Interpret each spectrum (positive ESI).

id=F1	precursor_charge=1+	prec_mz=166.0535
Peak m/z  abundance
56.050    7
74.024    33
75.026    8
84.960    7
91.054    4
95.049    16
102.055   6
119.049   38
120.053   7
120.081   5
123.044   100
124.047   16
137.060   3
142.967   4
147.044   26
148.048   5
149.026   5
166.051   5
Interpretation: [M+H]+ of C5H11NO3S, probably Methionine sulfoxide, C[S+]([O-])CCC(N)C(=O)O. Much of the strong signal is not assigned to this ion. Elutes at 0.8 min.

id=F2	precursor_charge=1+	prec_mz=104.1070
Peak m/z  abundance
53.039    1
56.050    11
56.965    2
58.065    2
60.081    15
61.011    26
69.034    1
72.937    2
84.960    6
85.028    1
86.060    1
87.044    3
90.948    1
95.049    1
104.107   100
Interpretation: Composition C5H14NO+; not identified further. Elutes at 0.8 min.

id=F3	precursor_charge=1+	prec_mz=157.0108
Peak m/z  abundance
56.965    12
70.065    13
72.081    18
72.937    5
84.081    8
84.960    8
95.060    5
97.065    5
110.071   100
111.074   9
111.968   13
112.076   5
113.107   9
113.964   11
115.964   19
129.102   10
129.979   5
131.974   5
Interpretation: No formula scored well. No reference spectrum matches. Elutes at 0.8 min.

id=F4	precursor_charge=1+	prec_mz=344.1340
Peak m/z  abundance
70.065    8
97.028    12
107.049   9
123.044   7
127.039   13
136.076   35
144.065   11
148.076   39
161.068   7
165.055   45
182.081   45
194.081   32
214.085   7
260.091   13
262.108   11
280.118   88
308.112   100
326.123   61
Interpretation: [M+H]+ of C15H21NO8; probably N-Fructosyl tyrosine, O=C(O)C(Cc1ccc(O)cc1)NCC1(O)OC(CO)C(O)C1O or a near isomer. Likely class: Carboxylic acids and derivatives. Elutes at 1.0 min.
Annotated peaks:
  326.123 C15H20NO7+ loss of H2O
  308.112 C15H18NO6+ loss of 2 H2O
  280.118 C14H18NO5+ loss of CH2O2 + H2O
  262.108 C14H16NO4+ loss of CH6O4
  260.091 C14H14NO4+ loss of CH8O4
  214.085 C13H12NO2+
  194.081 C10H12NO3+
  182.081 C9H12NO3+
  165.055 C9H9O3+
  148.076 C9H10NO+
  144.065 C6H10NO3+
  136.076 C8H10NO+
  127.039 C6H7O3+
  123.044 C7H7O2+
  107.049 C7H7O+
  97.028 C5H5O2+
  70.065 C4H8N+
Ranked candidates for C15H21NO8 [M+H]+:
  N-(1-deoxy-fructopyranos-1-yl)-tyrosine betaine, O=C(O)C(Cc1ccc(O)cc1)NCC1(O)OCC(O)C(O)C1O, p=18%
  N-Fructosyl tyrosine, O=C(O)C(Cc1ccc(O)cc1)NCC1(O)OC(CO)C(O)C1O, p=17%
  O=C(O)C(Cc1ccc(O)cc1)NCC(=O)C(O)C(O)C(O)CO, p=3%
  other, p=62%

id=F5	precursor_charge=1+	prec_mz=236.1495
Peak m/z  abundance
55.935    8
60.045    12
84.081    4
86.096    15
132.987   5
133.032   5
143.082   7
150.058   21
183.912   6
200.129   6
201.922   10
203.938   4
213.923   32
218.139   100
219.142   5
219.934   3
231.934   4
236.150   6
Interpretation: C10H22NO5+; most likely C10H21NO5 as [M+H]+. No structure assigned. Elutes at 1.2 min.
Annotated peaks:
  236.150 C10H22NO5+ precursor
  218.139 C10H20NO4+ loss of H2O
  200.129 C10H18NO3+ loss of 2 H2O
  86.096 C5H12N+
  60.045 C2H6NO+

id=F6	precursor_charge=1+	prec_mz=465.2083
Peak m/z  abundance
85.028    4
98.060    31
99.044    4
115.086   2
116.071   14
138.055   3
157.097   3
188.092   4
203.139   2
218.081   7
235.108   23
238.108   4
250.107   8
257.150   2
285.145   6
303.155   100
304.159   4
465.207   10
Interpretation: [M+H]+ of C19H32N2O11; a weak lead is COC1=C(NC(CCC(N)=O)COC2OC(CO)C(O)C(O)C2O)CC(O)(CO)CC1=O or something close to it. Elutes at 1.3 min.
Annotated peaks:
  465.207 C19H33N2O11+ precursor
  303.155 C13H23N2O6+
  285.145 C13H21N2O5+
  250.107 C13H16NO4+
  235.108 C12H15N2O3+
  218.081 C12H12NO3+
  116.071 C5H10NO2+
  99.044 C5H7O2+
  98.060 C5H8NO+
Ranked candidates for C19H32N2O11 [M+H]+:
  COC1=C(NC(CCC(N)=O)COC2OC(CO)C(O)C(O)C2O)CC(O)(CO)CC1=O, p=26%
  COC1=C(NC(CCC(N)=O)COC2C(CO)OC(O)C(O)C2O)CC(O)(CO)CC1=O, p=13%
  other, p=61%

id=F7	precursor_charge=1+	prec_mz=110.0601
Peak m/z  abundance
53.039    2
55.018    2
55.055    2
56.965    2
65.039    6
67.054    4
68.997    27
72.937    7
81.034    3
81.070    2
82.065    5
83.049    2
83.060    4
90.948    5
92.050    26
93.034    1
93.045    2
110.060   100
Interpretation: C6H8NO+; most likely C6H7NO as [M+H]+. No structure assigned. Elutes at 1.3 min.
Annotated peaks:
  110.060 C6H8NO+ precursor
  92.050 C6H6N+ loss of H2O
  83.049 C5H7O+ loss of HCN
  82.065 C5H8N+ loss of CO
  81.034 C5H5O+ loss of CH3N
  67.054 C5H7+ loss of HNCO
  65.039 C5H5+ loss of CH3NO
  55.055 C4H7+ loss of C2HNO
  55.018 C3H3O+ loss of C3H5N
  53.039 C4H5+ loss of C2H3NO

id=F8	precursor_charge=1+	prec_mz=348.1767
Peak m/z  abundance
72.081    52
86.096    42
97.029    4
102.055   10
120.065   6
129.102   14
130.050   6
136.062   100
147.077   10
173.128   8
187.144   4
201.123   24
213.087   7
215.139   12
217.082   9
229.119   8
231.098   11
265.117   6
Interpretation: C14H26N3O7+; most likely C14H25N3O7 as [M+H]+. No structure assigned. Likely class: Polypeptides. Elutes at 1.4 min.
Annotated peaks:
  265.117 C13H17N2O4+ loss of CH9NO3
  231.098 C9H15N2O5+
  229.119 C10H17N2O4+
  217.082 C8H13N2O5+
  215.139 C10H19N2O3+
  213.087 C9H13N2O4+
  201.123 C9H17N2O3+
  187.144 C9H19N2O2+
  173.128 C8H17N2O2+
  147.077 C5H11N2O3+
  130.050 C5H8NO3+
  129.102 C6H13N2O+
  120.065 C4H10NO3+
  102.055 C4H8NO2+
  97.029 C5H5O2+
  86.096 C5H12N+
  72.081 C4H10N+

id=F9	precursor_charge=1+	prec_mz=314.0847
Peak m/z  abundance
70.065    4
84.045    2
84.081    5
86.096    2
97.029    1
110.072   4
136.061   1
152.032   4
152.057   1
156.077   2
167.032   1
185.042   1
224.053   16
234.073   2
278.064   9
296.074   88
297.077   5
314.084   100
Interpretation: [M+Na]+ of C11H17NO8; a weak lead is N-Fructosyl pyroglutamate, O=C(O)C1CCC(=O)N1CC1(O)OC(CO)C(O)C1O or something close to it. Elutes at 1.4 min.
Annotated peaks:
  314.084 C11H17NNaO8+ precursor
  296.074 C11H15NNaO7+ loss of H2O
  224.053 C8H11NNaO5+ loss of C3H6O3
  152.032 C5H7NNaO3+
  84.081 C5H10N+
  70.065 C4H8N+
Ranked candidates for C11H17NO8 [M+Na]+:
  N-Fructosyl pyroglutamate, O=C(O)C1CCC(=O)N1CC1(O)OC(CO)C(O)C1O, p=14%
  O=C(O)C1CCC(=O)N1CC1(O)OCC(O)C(O)C1O, p=9%
  other, p=77%

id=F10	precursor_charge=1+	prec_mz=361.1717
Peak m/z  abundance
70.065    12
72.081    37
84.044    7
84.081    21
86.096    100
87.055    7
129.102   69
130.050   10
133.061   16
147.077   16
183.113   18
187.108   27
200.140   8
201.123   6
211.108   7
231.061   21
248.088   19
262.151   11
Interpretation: C14H25N4O7+; most likely C14H24N4O7 as [M+H]+. No structure assigned. Likely class: Polypeptides. Elutes at 1.5 min.
Annotated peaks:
  248.088 C8H14N3O6+
  231.061 C8H11N2O6+
  211.108 C10H15N2O3+
  201.123 C9H17N2O3+
  200.140 C9H18N3O2+
  187.108 C8H15N2O3+
  183.113 C9H15N2O2+
  147.077 C5H11N2O3+
  133.061 C4H9N2O3+
  130.050 C5H8NO3+
  129.102 C6H13N2O+
  87.055 C3H7N2O+
  86.096 C5H12N+
  84.081 C5H10N+
  84.044 C4H6NO+
  72.081 C4H10N+
  70.065 C4H8N+
Ranked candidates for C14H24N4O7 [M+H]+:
  Leu-Asn-Asp, CC(C)CC(N)C(=O)NC(CC(N)=O)C(=O)NC(CC(=O)O)C(=O)O, p=11%
  Ile-Asn-Asp, CCC(C)C(N)C(=O)NC(CC(N)=O)C(=O)NC(CC(=O)O)C(=O)O, p=6%
  other, p=83%

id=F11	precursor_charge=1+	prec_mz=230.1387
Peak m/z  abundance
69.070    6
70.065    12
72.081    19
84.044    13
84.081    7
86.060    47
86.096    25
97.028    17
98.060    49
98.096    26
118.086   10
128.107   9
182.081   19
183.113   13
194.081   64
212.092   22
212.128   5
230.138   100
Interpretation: Composition C11H20NO4+; not identified further. Elutes at 1.5 min.
Annotated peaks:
  230.138 C11H20NO4+ precursor
  212.128 C11H18NO3+ loss of H2O
  182.081 C9H12NO3+ loss of C2H8O
  128.107 C7H14NO+
  118.086 C5H12NO2+
  98.096 C6H12N+
  98.060 C5H8NO+
  97.028 C5H5O2+
  86.096 C5H12N+
  86.060 C4H8NO+
  84.081 C5H10N+
  84.044 C4H6NO+
  72.081 C4H10N+
  70.065 C4H8N+
  69.070 C5H9+

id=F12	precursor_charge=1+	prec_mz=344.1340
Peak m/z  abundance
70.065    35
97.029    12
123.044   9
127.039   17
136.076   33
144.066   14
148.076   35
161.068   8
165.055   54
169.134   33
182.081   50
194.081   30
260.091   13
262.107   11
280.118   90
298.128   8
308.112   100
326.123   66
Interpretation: [M+H]+ of C15H21NO8; probably N-Fructosyl tyrosine, O=C(O)C(Cc1ccc(O)cc1)NCC1(O)OC(CO)C(O)C1O or a near isomer. Likely class: Carboxylic acids and derivatives. Elutes at 1.6 min.
Annotated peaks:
  326.123 C15H20NO7+ loss of H2O
  308.112 C15H18NO6+ loss of 2 H2O
  298.128 C14H20NO6+ loss of CH2O2
  280.118 C14H18NO5+ loss of CH2O2 + H2O
  262.107 C14H16NO4+ loss of CH6O4
  260.091 C14H14NO4+ loss of CH8O4
  194.081 C10H12NO3+
  182.081 C9H12NO3+
  165.055 C9H9O3+
  148.076 C9H10NO+
  144.066 C6H10NO3+
  136.076 C8H10NO+
  127.039 C6H7O3+
  123.044 C7H7O2+
  97.029 C5H5O2+
  70.065 C4H8N+
Ranked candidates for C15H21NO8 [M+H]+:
  N-Fructosyl tyrosine, O=C(O)C(Cc1ccc(O)cc1)NCC1(O)OC(CO)C(O)C1O, p=27%
  N-(1-deoxy-fructopyranos-1-yl)-tyrosine betaine, O=C(O)C(Cc1ccc(O)cc1)NCC1(O)OCC(O)C(O)C1O, p=15%
  O=C(O)C(Cc1ccc(O)cc1)NCC(=O)C(O)C(O)C(O)CO, p=3%
  other, p=55%

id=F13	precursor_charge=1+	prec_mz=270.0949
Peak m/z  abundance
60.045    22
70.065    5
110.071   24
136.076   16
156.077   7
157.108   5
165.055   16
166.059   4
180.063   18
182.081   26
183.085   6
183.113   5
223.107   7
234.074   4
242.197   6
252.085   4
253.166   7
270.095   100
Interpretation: C10H17NNaO6+; most likely C10H17NO6 as [M+Na]+. No structure assigned. Elutes at 1.7 min.
Annotated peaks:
  270.095 C10H17NNaO6+ precursor
  252.085 C10H15NNaO5+ loss of H2O
  182.081 C9H12NO3+ loss of CH5NaO3
  180.063 C7H11NNaO3+ loss of C3H6O3
  165.055 C9H9O3+
  136.076 C8H10NO+
  70.065 C4H8N+
  60.045 C2H6NO+

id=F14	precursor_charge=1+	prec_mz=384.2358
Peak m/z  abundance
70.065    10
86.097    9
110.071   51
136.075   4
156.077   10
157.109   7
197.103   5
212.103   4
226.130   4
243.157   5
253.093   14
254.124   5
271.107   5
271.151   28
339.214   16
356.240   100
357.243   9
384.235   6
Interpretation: Precursor loses CO to 356.240, CH3NO to 339.214. Fragments with one fitting formula: 157.109 C6H13N4O+, 156.077 C6H10N3O2+, 110.071 C5H8N3+, 86.097 C5H12N+, 70.065 C4H8N+. No formula scored well. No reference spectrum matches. Elutes at 1.9 min.

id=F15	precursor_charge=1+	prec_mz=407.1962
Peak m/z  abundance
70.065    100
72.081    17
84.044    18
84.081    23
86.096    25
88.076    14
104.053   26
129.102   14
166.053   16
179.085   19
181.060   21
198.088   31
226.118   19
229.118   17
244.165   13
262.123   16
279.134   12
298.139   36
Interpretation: Fragments with one fitting formula: 129.102 C6H13N2O+, 88.076 C4H10NO+, 86.096 C5H12N+, 84.081 C5H10N+, 84.044 C4H6NO+, 72.081 C4H10N+, 70.065 C4H8N+. Tentative formulas, best first: C16H31N4O6S+ 0.19. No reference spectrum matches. Elutes at 2.0 min.

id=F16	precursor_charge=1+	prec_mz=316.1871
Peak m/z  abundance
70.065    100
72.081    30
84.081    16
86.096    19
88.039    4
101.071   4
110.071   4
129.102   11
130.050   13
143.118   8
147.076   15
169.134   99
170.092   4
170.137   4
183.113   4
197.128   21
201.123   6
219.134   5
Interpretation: [M+H]+ of C14H25N3O5; probably Pro-Val-Thr, CC(C)C(NC(=O)C1CCCN1)C(=O)NC(C(=O)O)C(C)O or a near isomer. Likely class: Carboxylic acids and derivatives. Elutes at 2.0 min.
Annotated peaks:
  219.134 C9H19N2O4+ loss of C5H7NO
  201.123 C9H17N2O3+
  197.128 C10H17N2O2+
  183.113 C9H15N2O2+
  169.134 C9H17N2O+
  147.076 C5H11N2O3+
  143.118 C7H15N2O+
  130.050 C5H8NO3+
  129.102 C6H13N2O+
  86.096 C5H12N+
  84.081 C5H10N+
  72.081 C4H10N+
  70.065 C4H8N+
Ranked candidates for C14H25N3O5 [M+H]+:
  Pro-Val-Thr, CC(C)C(NC(=O)C1CCCN1)C(=O)NC(C(=O)O)C(C)O, p=73%
  other, p=27%

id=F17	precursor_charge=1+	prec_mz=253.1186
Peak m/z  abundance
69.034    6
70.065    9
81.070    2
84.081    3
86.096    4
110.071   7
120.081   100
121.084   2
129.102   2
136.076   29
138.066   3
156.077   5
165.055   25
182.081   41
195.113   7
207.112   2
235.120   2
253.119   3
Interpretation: [M+H]+ of C12H16N2O4; a weak lead is H-Phe-Ser-OH, NC(Cc1ccccc1)C(=O)NC(CO)C(=O)O or something close to it. Likely class: Carboxylic acids and derivatives. Elutes at 2.0 min.
Annotated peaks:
  253.119 C12H17N2O4+ precursor
  195.113 C10H15N2O2+ loss of C2H2O2
  182.081 C9H12NO3+ loss of C3H5NO
  165.055 C9H9O3+ loss of C3H8N2O
  136.076 C8H10NO+
  120.081 C8H10N+
  86.096 C5H12N+
  70.065 C4H8N+
  69.034 C4H5O+
Ranked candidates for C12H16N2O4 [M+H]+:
  H-Phe-Ser-OH, NC(Cc1ccccc1)C(=O)NC(CO)C(=O)O, p=40%
  CC(N)C(=O)NC(Cc1ccc(O)cc1)C(=O)O, p=7%
  other, p=53%

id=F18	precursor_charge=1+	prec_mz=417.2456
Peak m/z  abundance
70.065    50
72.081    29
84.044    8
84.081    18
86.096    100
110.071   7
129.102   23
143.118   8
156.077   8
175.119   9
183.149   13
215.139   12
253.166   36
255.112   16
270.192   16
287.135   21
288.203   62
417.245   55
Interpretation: [M+H]+ of C17H32N6O6; a weak lead is Ile-Arg-Glu, CCC(C)C(N)C(=O)NC(CCCN=C(N)N)C(=O)NC(CCC(=O)O)C(=O)O or something close to it. Likely class: Polypeptides. Elutes at 2.3 min.
Annotated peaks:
  417.245 C17H33N6O6+ precursor
  288.203 C12H26N5O3+
  287.135 C11H19N4O5+
  270.192 C12H24N5O2+
  255.112 C15H15N2O2+
  253.166 C12H21N4O2+
  215.139 C10H19N2O3+
  183.149 C10H19N2O+
  175.119 C6H15N4O2+
  156.077 C6H10N3O2+
  143.118 C7H15N2O+
  129.102 C6H13N2O+
  110.071 C5H8N3+
  86.096 C5H12N+
  84.081 C5H10N+
  84.044 C4H6NO+
  72.081 C4H10N+
  70.065 C4H8N+

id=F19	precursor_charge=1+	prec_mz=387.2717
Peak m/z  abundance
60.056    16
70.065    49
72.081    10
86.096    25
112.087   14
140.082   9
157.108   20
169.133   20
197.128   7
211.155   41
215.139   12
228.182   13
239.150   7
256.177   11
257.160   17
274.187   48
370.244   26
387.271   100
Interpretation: C17H35N6O4+; most likely C17H34N6O4 as [M+H]+. No structure assigned. Likely class: Polypeptides. Elutes at 2.4 min.
Annotated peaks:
  387.271 C17H35N6O4+ precursor
  370.244 C17H32N5O4+ loss of NH3
  274.187 C11H24N5O3+
  257.160 C11H21N4O3+
  256.177 C11H22N5O2+
  239.150 C11H19N4O2+
  228.182 C10H22N5O+
  215.139 C10H19N2O3+
  211.155 C10H19N4O+
  197.128 C10H17N2O2+
  169.133 C9H17N2O+
  157.108 C6H13N4O+
  140.082 C6H10N3O+
  112.087 C5H10N3+
  86.096 C5H12N+
  72.081 C4H10N+
  70.065 C4H8N+
Ranked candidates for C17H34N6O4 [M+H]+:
  Arg-Val-Ile, CCC(C)C(NC(=O)C(NC(=O)C(N)CCCN=C(N)N)C(C)C)C(=O)O, p=17%
  Arg-Val-Leu, CC(C)CC(NC(=O)C(NC(=O)C(N)CCCN=C(N)N)C(C)C)C(=O)O, p=9%
  other, p=74%

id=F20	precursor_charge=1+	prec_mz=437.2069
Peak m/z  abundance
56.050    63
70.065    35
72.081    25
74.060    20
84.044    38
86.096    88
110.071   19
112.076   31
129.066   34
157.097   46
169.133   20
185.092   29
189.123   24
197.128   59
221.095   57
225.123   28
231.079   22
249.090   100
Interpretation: Fragments with one fitting formula: 169.133 C9H17N2O+, 157.097 C7H13N2O2+, 129.066 C5H9N2O2+, 112.076 C6H10NO+, 110.071 C5H8N3+, 86.096 C5H12N+, 84.044 C4H6NO+, 74.060 C3H8NO+, 72.081 C4H10N+, 70.065 C4H8N+, 56.050 C3H6N+. Tentative formulas, best first: C17H33N4O7S+ 0.12. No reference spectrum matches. Elutes at 2.5 min.

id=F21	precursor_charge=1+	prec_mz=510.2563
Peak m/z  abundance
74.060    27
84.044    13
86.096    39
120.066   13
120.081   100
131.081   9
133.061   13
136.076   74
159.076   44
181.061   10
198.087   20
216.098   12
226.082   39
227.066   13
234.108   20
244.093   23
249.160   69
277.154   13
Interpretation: Ion formula probably C23H36N5O8+. Likely class: Polypeptides. Elutes at 2.5 min.
Annotated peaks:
  277.154 C15H21N2O3+
  249.160 C14H21N2O2+
  244.093 C9H14N3O5+
  234.108 C8H16N3O5+
  227.066 C9H11N2O5+
  226.082 C9H12N3O4+
  216.098 C8H14N3O4+
  198.087 C8H12N3O3+
  181.061 C8H9N2O3+
  159.076 C6H11N2O3+
  136.076 C8H10NO+
  133.061 C4H9N2O3+
  131.081 C5H11N2O2+
  120.081 C8H10N+
  120.066 C4H10NO3+
  86.096 C5H12N+
  84.044 C4H6NO+
  74.060 C3H8NO+

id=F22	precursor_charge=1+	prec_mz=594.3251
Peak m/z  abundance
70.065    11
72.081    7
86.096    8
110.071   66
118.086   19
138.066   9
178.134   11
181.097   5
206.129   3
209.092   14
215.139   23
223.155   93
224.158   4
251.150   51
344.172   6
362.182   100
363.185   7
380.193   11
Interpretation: Fragments with one fitting formula: 138.066 C6H8N3O+, 118.086 C5H12NO2+, 110.071 C5H8N3+, 86.096 C5H12N+, 72.081 C4H10N+, 70.065 C4H8N+. No formula scored well. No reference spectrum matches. Elutes at 2.6 min.

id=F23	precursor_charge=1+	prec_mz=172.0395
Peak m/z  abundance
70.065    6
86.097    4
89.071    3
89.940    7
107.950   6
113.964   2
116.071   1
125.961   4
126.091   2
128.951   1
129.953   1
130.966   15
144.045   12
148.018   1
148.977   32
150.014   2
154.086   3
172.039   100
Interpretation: Composition C10H6NO2+; not identified further. May be an in-source fragment. Elutes at 2.8 min.

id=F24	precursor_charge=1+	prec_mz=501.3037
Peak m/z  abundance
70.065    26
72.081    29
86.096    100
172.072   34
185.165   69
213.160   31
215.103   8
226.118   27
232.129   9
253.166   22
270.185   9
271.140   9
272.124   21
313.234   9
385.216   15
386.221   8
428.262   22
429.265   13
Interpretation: C22H41N6O7+; most likely C22H40N6O7 as [M+H]+. No structure assigned. Likely class: Polypeptides. Elutes at 2.8 min.
Annotated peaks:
  428.262 C20H36N4O6+•
  313.234 C14H29N6O2+
  272.124 C11H18N3O5+
  271.140 C11H19N4O4+
  270.185 C18H24NO+
  253.166 C12H21N4O2+
  232.129 C9H18N3O4+
  226.118 C10H16N3O3+
  215.103 C9H15N2O4+
  213.160 C11H21N2O2+
  185.165 C10H21N2O+
  172.072 C6H10N3O3+
  86.096 C5H12N+
  72.081 C4H10N+
  70.065 C4H8N+
Ranked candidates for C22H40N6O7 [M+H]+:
  CC(C)CC(N)C(=O)NC(C(=O)NCC(=O)NC(CC(N)=O)C(=O)NC(C(=O)O)C(C)C)C(C)C (in silico), p=12%
  CC(C)CC(NC(=O)C(N)C(C)C)C(=O)NCC(=O)NC(CC(N)=O)C(=O)NC(C(=O)O)C(C)C (in silico), p=3%
  other, p=85%

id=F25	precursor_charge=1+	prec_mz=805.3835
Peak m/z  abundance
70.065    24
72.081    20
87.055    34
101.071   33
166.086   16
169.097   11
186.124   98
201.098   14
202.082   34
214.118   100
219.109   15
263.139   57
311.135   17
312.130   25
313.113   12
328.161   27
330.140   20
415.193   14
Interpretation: Fragments with one fitting formula: 169.097 C8H13N2O2+, 101.071 C4H9N2O+, 87.055 C3H7N2O+, 72.081 C4H10N+, 70.065 C4H8N+. No formula scored well. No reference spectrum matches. Elutes at 3.0 min.

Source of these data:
Source given for the study: Mammalia
Instrument: Q Exactive
Sample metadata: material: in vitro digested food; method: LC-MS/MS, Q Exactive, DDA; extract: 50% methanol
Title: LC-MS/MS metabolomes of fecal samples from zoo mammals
Keywords: Feces
